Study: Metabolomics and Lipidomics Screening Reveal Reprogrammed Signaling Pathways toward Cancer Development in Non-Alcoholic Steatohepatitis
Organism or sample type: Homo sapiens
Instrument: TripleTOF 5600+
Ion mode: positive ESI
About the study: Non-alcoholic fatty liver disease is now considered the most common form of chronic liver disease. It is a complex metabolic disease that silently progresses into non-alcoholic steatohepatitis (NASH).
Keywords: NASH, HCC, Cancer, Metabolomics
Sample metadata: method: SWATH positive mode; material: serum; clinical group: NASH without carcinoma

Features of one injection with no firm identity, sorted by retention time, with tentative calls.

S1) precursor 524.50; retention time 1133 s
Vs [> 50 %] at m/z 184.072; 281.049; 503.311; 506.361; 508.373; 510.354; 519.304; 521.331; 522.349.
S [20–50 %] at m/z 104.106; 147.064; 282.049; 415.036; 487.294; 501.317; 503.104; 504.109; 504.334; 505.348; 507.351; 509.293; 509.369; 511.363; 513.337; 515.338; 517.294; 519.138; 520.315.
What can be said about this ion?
Likely siloxane background ion. This scan alone may not settle the call. (p = 0.93)

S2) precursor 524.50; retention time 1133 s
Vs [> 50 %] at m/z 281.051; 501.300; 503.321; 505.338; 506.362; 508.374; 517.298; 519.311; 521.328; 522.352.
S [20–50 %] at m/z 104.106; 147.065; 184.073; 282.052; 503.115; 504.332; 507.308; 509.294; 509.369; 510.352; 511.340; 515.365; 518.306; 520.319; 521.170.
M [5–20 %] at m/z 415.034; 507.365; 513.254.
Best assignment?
Likely siloxane background ion. This scan alone may not settle the call. (p = 0.93)

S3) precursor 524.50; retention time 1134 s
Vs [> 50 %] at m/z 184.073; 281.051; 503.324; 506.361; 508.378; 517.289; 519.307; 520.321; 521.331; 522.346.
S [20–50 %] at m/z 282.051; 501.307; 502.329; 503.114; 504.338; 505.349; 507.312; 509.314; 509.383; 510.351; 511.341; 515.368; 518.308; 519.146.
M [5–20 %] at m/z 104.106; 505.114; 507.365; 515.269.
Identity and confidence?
Likely siloxane background ion. This scan alone may not settle the call. (p = 0.93)

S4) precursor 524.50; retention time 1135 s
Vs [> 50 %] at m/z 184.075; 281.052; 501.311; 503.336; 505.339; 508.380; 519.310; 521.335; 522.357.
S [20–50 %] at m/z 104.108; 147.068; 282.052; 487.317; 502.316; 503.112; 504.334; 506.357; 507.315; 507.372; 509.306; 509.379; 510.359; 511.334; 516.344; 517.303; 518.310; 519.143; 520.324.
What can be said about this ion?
Likely siloxane background ion. This scan alone may not settle the call. (p = 0.93)

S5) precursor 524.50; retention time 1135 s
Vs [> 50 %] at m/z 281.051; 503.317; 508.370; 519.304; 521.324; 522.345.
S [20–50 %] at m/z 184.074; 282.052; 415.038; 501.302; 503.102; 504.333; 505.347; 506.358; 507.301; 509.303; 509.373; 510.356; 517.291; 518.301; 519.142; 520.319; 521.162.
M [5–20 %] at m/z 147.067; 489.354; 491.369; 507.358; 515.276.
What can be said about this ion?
Likely siloxane background ion. This scan alone may not settle the call. (p = 0.93)

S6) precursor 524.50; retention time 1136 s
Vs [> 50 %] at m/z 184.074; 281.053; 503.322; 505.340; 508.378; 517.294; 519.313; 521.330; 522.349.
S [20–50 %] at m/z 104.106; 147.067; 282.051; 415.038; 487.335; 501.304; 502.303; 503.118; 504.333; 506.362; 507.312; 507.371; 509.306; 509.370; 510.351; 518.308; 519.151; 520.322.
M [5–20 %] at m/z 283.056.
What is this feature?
Likely siloxane background ion. This scan alone may not settle the call. (p = 0.93)

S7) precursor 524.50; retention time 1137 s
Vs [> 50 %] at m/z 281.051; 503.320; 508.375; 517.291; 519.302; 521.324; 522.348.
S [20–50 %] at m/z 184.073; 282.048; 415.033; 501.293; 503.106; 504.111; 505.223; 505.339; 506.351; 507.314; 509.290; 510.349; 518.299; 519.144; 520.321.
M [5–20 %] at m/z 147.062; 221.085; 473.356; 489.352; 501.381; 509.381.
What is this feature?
Likely siloxane background ion. This scan alone may not settle the call. (p = 0.93)

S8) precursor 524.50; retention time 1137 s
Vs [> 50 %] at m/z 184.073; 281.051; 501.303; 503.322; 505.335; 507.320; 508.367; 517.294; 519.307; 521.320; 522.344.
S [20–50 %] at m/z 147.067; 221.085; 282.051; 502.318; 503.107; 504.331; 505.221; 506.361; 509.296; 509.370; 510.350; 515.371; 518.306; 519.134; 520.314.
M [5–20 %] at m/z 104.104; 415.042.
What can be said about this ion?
Likely siloxane background ion. This scan alone may not settle the call. (p = 0.93)

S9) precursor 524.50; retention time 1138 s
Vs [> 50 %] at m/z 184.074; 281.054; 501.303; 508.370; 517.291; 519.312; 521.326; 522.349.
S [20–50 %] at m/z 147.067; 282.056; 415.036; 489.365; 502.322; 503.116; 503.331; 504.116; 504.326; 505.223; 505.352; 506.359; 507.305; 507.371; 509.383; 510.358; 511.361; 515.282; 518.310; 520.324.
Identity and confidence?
Likely siloxane background ion. This scan alone may not settle the call. (p = 0.93)

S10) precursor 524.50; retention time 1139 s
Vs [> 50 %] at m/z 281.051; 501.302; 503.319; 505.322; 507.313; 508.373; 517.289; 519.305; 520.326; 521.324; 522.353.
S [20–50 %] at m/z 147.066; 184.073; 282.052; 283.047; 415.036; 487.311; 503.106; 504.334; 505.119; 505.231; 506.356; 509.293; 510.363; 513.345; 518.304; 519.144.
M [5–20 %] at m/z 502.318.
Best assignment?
Likely siloxane background ion. This scan alone may not settle the call. (p = 0.93)

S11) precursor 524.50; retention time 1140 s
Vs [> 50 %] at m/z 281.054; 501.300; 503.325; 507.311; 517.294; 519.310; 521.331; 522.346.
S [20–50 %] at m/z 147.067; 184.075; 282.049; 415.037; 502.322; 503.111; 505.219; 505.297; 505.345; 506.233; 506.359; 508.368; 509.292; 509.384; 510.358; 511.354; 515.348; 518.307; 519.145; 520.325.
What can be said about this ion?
Likely siloxane background ion. This scan alone may not settle the call. (p = 0.93)

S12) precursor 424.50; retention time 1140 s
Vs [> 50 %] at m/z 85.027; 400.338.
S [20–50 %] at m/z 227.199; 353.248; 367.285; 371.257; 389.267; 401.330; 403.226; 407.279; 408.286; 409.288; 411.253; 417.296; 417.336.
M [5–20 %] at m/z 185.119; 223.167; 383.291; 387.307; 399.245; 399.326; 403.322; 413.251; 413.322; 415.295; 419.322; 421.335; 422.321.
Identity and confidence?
Likely siloxane background ion. This scan alone may not settle the call. (p = 0.93)

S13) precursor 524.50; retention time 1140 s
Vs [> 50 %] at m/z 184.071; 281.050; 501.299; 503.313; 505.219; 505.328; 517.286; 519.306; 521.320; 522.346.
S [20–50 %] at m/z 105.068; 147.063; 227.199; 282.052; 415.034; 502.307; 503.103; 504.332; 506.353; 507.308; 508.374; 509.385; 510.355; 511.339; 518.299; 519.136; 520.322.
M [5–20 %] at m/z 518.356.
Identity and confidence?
Likely siloxane background ion. This scan alone may not settle the call. (p = 0.93)

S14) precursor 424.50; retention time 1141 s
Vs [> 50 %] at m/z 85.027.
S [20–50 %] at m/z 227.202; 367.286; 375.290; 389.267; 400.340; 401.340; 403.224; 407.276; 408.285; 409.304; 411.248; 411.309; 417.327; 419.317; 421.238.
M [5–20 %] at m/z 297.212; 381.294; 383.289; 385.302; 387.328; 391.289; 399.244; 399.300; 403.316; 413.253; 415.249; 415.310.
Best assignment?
Likely siloxane background ion. This scan alone may not settle the call. (p = 0.93)

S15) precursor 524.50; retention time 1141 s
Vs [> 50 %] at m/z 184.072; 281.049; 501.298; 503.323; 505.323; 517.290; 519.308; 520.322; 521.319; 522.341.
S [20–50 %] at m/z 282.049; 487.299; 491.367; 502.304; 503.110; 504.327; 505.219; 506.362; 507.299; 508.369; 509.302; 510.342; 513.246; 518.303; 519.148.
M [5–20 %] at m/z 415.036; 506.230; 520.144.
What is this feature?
Likely siloxane background ion. This scan alone may not settle the call. (p = 0.93)

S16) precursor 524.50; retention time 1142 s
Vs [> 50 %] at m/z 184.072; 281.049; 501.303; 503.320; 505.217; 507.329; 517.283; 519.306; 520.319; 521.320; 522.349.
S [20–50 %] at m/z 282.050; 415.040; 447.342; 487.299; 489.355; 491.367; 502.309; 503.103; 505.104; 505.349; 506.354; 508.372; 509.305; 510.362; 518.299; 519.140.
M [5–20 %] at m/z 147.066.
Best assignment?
Likely siloxane background ion. This scan alone may not settle the call. (p = 0.93)

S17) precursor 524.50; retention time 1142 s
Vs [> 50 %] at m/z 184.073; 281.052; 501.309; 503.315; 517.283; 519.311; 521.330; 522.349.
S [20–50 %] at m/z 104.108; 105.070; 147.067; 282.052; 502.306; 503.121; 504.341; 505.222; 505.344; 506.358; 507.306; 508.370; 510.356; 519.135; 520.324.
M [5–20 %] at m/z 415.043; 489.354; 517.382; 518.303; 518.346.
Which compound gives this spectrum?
Likely siloxane background ion. This scan alone may not settle the call. (p = 0.93)

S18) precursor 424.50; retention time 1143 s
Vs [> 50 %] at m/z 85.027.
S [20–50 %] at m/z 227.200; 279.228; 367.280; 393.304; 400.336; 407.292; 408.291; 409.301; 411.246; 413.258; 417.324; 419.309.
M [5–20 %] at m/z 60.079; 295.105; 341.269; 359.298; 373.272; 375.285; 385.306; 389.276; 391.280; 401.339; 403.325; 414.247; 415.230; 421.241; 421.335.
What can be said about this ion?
Likely siloxane background ion. This scan alone may not settle the call. (p = 0.93)

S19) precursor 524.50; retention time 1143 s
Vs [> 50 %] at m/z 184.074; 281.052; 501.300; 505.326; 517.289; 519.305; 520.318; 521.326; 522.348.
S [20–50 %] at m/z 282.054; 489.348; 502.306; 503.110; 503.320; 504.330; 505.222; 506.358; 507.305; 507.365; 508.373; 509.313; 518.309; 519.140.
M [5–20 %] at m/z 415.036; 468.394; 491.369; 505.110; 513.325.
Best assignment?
Likely siloxane background ion. This scan alone may not settle the call. (p = 0.93)
